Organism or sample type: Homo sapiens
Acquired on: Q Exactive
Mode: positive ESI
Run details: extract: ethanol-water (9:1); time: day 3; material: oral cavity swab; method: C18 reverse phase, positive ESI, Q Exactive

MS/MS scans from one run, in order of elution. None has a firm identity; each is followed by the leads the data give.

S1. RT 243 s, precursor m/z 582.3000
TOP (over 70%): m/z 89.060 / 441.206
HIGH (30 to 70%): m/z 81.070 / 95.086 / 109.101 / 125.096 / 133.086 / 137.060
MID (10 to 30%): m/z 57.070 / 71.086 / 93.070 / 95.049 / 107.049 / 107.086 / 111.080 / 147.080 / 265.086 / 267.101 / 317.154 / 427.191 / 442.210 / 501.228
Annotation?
By mass alone: 109.101 C8H13+, 107.086 C8H11+, 95.086 C7H11+, 93.070 C7H9+, 89.060 C4H9O2+, 81.070 C6H9+, 71.086 C5H11+, 57.070 C4H9+. Often a marker: 89.060 (polyethylene glycol unit); isomers are possible.

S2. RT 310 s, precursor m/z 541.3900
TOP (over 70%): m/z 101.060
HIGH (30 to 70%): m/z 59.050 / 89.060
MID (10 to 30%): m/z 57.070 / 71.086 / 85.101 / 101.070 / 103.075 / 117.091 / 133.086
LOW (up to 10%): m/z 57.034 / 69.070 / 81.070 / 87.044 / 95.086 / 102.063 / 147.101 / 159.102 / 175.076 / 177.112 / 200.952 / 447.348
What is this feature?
By mass alone: 101.070 C4H9N2O+, 89.060 C4H9O2+, 87.044 C4H7O2+, 85.101 C6H13+, 81.070 C6H9+, 71.086 C5H11+, 59.050 C3H7O+, 57.070 C4H9+. Often a marker: 89.060 (polyethylene glycol unit); isomers are possible.

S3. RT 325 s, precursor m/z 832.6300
TOP (over 70%): m/z 89.060 [C4H9O2+]
HIGH (30 to 70%): m/z 57.070 [C4H9+] / 133.086 [C6H13O3+]
MID (10 to 30%): m/z 71.086 [C5H11+] / 85.101 [C6H13+] / 87.044 [C4H7O2+] / 177.112 [C8H17O4+] / 184.074 [C9H12O4+•]
LOW (up to 10%): m/z 73.065 [C4H9O+] / 95.085 [C7H11+] / 97.101 [C7H13+] / 117.091 [C6H13O2+] / 286.060 / 401.422 / 645.770
Which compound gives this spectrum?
[M+NH4]+ of C42H86O14; a weak lead is CCCCCCCCCCCCCCCCOCCOCCOCCOCCOCCOCCOCCOCCOCCOCCOCCOCCOCCO or something close to it.
Chance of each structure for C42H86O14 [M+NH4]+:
  CCCCCCCCCCCCCCCCOCCOCCOCCOCCOCCOCCOCCOCCOCCOCCOCCOCCOCCO, p=0.55
  not listed, p=0.45

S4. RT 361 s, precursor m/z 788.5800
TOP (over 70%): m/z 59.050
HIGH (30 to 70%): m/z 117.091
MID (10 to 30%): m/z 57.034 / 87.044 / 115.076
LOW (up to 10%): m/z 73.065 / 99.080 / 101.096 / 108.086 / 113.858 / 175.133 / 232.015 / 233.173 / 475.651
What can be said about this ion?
By mass alone: 115.076 C6H11O2+, 87.044 C4H7O2+, 59.050 C3H7O+, 57.034 C3H5O+.

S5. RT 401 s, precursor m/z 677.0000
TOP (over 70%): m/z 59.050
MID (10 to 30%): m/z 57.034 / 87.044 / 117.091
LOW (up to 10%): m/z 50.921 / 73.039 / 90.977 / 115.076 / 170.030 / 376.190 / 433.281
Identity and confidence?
By mass alone: 87.044 C4H7O2+, 59.050 C3H7O+, 57.034 C3H5O+.
